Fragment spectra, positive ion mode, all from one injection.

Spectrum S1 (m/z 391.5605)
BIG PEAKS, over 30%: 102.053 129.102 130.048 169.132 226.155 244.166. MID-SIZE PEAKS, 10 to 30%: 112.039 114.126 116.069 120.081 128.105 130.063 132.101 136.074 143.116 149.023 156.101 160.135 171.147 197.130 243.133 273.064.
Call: By mass alone: 116.069 C5H10NO2+, 114.126 C7H16N+, 102.053 C4H8NO2+. RT 3.7 min.

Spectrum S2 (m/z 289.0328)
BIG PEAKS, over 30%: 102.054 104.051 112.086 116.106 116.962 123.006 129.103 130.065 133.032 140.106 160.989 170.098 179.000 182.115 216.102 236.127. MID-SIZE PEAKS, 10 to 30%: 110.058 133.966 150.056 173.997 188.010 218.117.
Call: By mass alone: 102.054 C4H8NO2+. RT 3.8 min.

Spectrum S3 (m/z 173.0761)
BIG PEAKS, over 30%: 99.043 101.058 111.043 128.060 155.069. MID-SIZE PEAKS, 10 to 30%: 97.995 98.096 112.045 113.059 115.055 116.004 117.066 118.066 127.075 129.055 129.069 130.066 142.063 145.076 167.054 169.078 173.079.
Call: Unassigned. RT 3.8 min.

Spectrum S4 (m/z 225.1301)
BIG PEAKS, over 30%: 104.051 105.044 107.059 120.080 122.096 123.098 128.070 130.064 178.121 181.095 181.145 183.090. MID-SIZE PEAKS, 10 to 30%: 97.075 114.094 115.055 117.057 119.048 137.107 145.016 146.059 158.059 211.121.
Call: No annotation. RT 3.8 min.

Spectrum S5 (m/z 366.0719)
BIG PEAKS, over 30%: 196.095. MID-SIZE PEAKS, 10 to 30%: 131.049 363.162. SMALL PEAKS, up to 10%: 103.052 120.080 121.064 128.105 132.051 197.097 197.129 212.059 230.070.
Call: Candidate ion formulas, none certain: C15H16N3O6S+, score 0.65. Top candidate: [M+H]+ of C15H15N3O6S. Assuming C15H16N3O6S+: fragments: 131.049 C9H7O+, 103.052 C8H7+. RT 3.9 min.

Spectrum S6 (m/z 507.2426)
BIG PEAKS, over 30%: 110.068 116.070 [C5H10NO2+] 126.053 129.102 [C6H13N2O+] 134.027 136.075 [C8H10NO+] 160.076 [C10H10NO+] 170.081 [C8H12NO3+] 173.091 [C7H13N2O3+] 180.101 [C10H14NO2+] 183.150 [C10H19N2O+] 188.090 [C8H14NO4+] 211.145 213.087 230.138 [C11H20NO4+] 233.128 261.123 297.108 394.160 423.227 424.214 507.243 [precursor].
Call: Likely formula C24H34N4O8 ([M+H]+, ion C24H35N4O8+). This scan alone may not settle the call. RT 4.0 min.
Chance of each structure for C24H34N4O8 [M+H]+: 0.07 CC(C)CC(N)C(=O)N1CCCC1C(=O)NC(Cc1ccc(O)cc1)C(=O)NC(CC(=O)O)C(=O)O (in silico); 0.04 CCC(C)C(N)C(=O)N1CCCC1C(=O)NC(Cc1ccc(O)cc1)C(=O)NC(CC(=O)O)C(=O)O (in silico); 0.89 other

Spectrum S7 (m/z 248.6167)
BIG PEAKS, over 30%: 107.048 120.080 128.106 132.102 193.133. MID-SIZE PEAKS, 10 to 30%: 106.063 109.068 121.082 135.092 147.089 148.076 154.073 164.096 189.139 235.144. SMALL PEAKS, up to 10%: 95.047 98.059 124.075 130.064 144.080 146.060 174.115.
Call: Not annotated. RT 4.0 min.

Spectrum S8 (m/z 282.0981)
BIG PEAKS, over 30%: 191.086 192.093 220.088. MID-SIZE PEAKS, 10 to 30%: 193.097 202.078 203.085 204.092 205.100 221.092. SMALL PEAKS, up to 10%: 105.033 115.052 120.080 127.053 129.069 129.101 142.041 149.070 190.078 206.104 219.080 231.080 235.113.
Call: Reads as calcium adduct ion (CaC12H20NO4+). RT 4.0 min.

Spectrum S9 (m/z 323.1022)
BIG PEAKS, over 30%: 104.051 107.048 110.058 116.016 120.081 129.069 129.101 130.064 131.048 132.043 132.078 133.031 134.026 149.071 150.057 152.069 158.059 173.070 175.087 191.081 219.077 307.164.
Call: Candidate ion formulas, none certain: C15H19N2O4S+, score 0.08. RT 4.1 min.

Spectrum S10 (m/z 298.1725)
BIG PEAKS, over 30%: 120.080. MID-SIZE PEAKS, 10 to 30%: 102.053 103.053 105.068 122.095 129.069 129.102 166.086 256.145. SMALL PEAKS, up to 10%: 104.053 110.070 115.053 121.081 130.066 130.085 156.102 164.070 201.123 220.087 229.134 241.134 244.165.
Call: By mass alone: 102.053 C4H8NO2+. Candidate ion formulas, none certain: C14H24N3O4+, score 0.12. RT 4.1 min.

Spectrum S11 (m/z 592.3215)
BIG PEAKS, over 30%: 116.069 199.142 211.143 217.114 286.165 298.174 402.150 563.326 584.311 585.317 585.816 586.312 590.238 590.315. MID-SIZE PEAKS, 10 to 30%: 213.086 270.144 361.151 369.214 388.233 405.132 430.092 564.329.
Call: Neutral losses: CO to 564.329. By mass alone: 116.069 C5H10NO2+. RT 4.3 min.

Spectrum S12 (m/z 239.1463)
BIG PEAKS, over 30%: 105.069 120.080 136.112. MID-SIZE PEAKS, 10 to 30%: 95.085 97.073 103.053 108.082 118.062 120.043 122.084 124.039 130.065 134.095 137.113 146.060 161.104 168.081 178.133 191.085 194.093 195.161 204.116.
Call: Candidate ion formulas, none certain: C11H19N4O2+, score 0.39. RT 4.5 min.

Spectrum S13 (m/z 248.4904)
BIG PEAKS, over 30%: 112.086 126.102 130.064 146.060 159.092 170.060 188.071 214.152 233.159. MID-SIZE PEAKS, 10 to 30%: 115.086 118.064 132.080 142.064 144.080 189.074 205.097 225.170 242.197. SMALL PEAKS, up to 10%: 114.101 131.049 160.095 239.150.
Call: Not annotated. RT 4.5 min.

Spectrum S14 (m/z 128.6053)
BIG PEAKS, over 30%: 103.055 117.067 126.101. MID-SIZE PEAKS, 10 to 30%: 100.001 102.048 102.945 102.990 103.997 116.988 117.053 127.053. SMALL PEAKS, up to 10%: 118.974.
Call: Unassigned. RT 4.7 min.

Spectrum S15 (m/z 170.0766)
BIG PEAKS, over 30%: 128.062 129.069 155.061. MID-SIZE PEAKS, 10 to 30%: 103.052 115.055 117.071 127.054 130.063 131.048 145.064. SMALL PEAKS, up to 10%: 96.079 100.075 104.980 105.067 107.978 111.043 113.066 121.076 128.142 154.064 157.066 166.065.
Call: No confident match or formula. RT 4.9 min.

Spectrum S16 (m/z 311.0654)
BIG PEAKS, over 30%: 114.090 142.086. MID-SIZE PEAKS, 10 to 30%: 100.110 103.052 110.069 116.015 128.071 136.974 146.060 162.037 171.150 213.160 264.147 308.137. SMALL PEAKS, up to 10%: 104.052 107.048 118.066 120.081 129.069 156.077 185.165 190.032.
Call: By mass alone: 100.110 C6H14N+. RT 4.9 min.

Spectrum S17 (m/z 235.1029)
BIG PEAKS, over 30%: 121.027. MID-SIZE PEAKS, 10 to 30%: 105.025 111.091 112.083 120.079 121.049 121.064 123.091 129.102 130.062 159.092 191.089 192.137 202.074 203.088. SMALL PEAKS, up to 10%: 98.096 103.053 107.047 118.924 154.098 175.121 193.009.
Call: By mass alone: 98.096 C6H12N+. RT 4.9 min.

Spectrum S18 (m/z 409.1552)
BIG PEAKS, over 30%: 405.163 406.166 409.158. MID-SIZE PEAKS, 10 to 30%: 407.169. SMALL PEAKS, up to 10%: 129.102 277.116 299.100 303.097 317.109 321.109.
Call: Tentative composition C17H26N2NaO8+. This ion alone may not settle the call. Some main peaks are unassigned, so the spectrum may be mixed. RT 5.1 min.

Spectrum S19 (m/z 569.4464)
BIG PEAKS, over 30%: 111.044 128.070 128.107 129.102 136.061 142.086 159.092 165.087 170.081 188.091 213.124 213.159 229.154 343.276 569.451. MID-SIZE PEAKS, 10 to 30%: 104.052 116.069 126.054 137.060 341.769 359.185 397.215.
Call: By mass alone: 116.069 C5H10NO2+. Candidate ion formulas, none certain: C32H61N2O6+, score 0.11. RT 5.3 min.

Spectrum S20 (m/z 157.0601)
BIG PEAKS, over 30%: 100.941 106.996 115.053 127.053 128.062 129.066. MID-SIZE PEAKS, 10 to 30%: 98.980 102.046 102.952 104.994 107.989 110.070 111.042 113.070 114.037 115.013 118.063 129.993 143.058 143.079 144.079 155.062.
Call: Neutral losses: C3H6 to 115.013, CO2 to 113.070. RT 6.1 min.

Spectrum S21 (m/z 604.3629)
BIG PEAKS, over 30%: 102.066 133.085 155.099 177.112 221.139 [C10H21O5+]. MID-SIZE PEAKS, 10 to 30%: 124.080 131.069 [C6H11O3+] 146.093 199.125 243.151 265.165 [C12H25O6+]. SMALL PEAKS, up to 10%: 111.071 117.090 [C6H13O2+] 128.106 [C7H14NO+] 134.089 156.101 166.087 168.108 175.095 [C8H15O4+] 321.182 [C22H25O2+] 561.970 562.303.
Call: Tentative composition C30H54NO11+. This scan alone may not settle the call. RT 6.2 min.

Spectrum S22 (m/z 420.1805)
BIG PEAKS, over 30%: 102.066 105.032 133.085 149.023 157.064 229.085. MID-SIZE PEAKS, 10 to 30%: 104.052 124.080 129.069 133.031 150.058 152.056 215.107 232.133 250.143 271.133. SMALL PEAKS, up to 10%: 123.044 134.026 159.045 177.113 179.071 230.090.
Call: Candidate ion formulas, none certain: C22H30NO5S+, score 0.32. RT 6.2 min.

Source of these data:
Organism: Photorhabdus or Xenorhabdus
Mass spectrometer: impact
Preparation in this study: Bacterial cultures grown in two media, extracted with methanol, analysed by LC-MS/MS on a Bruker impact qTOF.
Extract: methanol
Material: bacterial culture extract
Method: Bruker impact qTOF LC-MS/MS
Title: PhotoXeno Thai screen
